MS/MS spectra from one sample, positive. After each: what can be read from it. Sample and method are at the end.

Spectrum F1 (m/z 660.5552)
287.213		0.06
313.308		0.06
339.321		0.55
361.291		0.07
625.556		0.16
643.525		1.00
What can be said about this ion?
Best ion formula, uncertain: C41H74NO5+. It comes off at 1346 s.

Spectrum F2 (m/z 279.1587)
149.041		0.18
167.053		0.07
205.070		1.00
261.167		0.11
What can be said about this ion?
Composition C16H23O4+; not identified further. This scan alone may not settle the call. Some main peaks are unassigned, so the spectrum may be mixed. It comes off at 1348 s.

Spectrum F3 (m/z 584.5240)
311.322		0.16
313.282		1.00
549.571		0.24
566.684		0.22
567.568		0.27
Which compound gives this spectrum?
Best ion formula, uncertain: C35H70NO5+. Some main peaks are unassigned, so the spectrum may be mixed. It comes off at 1349 s.

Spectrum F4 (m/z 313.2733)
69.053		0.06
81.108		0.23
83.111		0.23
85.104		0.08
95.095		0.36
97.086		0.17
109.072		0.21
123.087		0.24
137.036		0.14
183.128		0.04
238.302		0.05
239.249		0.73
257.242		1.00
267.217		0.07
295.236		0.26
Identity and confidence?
Best ion formula, uncertain: C19H37O3+. This scan alone may not settle the call. Some main peaks are unassigned, so the spectrum may be mixed. It comes off at 1353 s.

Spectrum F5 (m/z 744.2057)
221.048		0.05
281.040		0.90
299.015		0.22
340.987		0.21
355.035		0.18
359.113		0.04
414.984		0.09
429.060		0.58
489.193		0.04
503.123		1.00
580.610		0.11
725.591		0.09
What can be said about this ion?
Reads as siloxane background ion. This scan alone may not settle the call. It comes off at 1353 s.

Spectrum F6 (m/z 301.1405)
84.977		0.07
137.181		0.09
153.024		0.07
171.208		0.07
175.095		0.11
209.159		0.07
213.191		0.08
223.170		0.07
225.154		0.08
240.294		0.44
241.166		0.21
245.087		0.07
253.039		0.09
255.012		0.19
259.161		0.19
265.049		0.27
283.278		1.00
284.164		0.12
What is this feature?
Best ion formula, uncertain: C16H22NaO4+. Some main peaks are unassigned, so the spectrum may be mixed. It comes off at 1354 s.

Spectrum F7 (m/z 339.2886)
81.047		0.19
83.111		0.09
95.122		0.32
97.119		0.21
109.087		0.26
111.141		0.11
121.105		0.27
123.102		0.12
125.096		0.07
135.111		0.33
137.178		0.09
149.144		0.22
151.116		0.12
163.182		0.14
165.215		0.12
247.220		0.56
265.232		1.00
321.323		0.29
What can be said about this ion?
Best ion formula, uncertain: C21H39O3+. This scan alone may not settle the call. Some main peaks are unassigned, so the spectrum may be mixed. It comes off at 1356 s.

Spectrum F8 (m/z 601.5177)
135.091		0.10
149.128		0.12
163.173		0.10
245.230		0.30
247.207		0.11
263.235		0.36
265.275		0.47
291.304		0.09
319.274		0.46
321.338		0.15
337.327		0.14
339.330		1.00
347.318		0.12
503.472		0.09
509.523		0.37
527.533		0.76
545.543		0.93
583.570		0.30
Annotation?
Best ion formula, uncertain: C39H69O4+. Some main peaks are unassigned, so the spectrum may be mixed. It comes off at 1356 s.

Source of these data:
Organism or sample type: Homo sapiens
Mass spectrometer: LTQ Orbitrap Velos
Material: hepatocarcinoma cell line cells
Extract: chloroform/methanol lipid phase (MPLEx)
Method: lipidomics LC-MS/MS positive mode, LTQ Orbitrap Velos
Time: 8 h
Treatment: Ebola virus infection
Title: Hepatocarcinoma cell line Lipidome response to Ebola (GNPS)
